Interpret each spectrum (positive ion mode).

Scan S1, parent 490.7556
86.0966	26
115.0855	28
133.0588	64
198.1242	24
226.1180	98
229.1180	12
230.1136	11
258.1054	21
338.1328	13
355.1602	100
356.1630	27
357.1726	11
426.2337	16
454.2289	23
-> By mass alone: 115.0855 C5H11N2O+, 86.0966 C5H12N+. No formula scored well. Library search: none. RT 4.0 min.

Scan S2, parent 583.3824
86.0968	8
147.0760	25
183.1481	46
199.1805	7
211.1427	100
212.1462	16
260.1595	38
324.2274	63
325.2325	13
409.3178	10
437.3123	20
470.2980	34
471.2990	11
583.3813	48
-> Tentatively CC(C)CC(N)C(=O)N1CCCC1C(=O)NC(CC(C)C)C(=O)NC(CC(C)C)C(=O)NC(CCC(N)=O)C(=O)O or a related isomer (C28H50N6O7, [M+H]+). Likely class: Polypeptides. RT 4.1 min.
Assigned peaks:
  86.0968 = C5H12N+
  147.0760 = C5H11N2O3+
  199.1805 = C11H23N2O+
  260.1595 = C11H22N3O4+
  324.2274 = C17H30N3O3+
  437.3123 = C23H41N4O4+ (loss of C5H10N2O3)
  470.2980 = C22H40N5O6+ (loss of C6H11NO)
  583.3813 = C28H51N6O7+ (precursor)
Chance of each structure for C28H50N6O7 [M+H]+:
  CC(C)CC(N)C(=O)N1CCCC1C(=O)NC(CC(C)C)C(=O)NC(CC(C)C)C(=O)NC(CCC(N)=O)C(=O)O (11%)
  not listed (89%)

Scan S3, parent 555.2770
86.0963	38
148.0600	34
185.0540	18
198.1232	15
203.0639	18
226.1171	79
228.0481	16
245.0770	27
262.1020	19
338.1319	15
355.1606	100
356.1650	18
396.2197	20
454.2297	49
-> By mass alone: 86.0963 C5H12N+. No formula scored well. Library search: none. RT 4.1 min.

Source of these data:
Source given for the study: food fermentation metagenome
Mass spectrometer: maXis
Preparation in this study: Standard ethanol extraction; C18 reversed-phase UHPLC, Bruker maXis Impact QTOF, positive polarity LC-MS/MS.
Food category: Infant_formula_NFS
Extract: ethanol
Method: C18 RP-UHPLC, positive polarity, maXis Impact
Data set: GFOP - Food - Plate18 fermentedLQ
